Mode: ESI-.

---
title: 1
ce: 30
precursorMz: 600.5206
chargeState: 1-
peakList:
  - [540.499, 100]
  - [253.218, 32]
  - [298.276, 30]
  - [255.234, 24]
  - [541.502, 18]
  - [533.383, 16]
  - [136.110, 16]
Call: Likely formula C33H67NO4 ([M+CH3COO]-, ion C35H70NO6-). Likely class: Sphingolipids. (p = 0.92). Elutes at 653 s.
Peaks:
- 253.218 C16H29O2-
- 255.234 C16H31O2-
- 540.499 C33H66NO4- (loss of C2H4O2)

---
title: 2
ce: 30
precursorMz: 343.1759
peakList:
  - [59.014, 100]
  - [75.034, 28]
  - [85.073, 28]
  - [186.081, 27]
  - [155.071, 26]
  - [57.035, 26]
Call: Best ion formula, uncertain: C17H27O7-. (p = 0.84) The spectrum may be mixed. Elutes at 653 s.
Peaks:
- 57.035 C3H5O-
- 59.014 C2H3O2-
- 155.071 C8H11O3-

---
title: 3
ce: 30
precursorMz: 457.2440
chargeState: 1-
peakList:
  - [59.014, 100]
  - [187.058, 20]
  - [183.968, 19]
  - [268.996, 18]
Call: Best ion formula, uncertain: C23H37O9-. A better scan would help confirm this. (p = 0.83) The spectrum may be mixed. Elutes at 653 s.
Peaks:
- 59.014 C2H3O2-

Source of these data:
Organism or sample type: Caenorhabditis elegans
Acquired on: Thermo Orbitrap ID-X Tribrid
Material: whole worms (day 1 adults)
Time: day 1 adult
Genotype: wild type
Method: negative mode lipidomics, C18
Medium: NGM plates with OP50, 51 mM NaCl
This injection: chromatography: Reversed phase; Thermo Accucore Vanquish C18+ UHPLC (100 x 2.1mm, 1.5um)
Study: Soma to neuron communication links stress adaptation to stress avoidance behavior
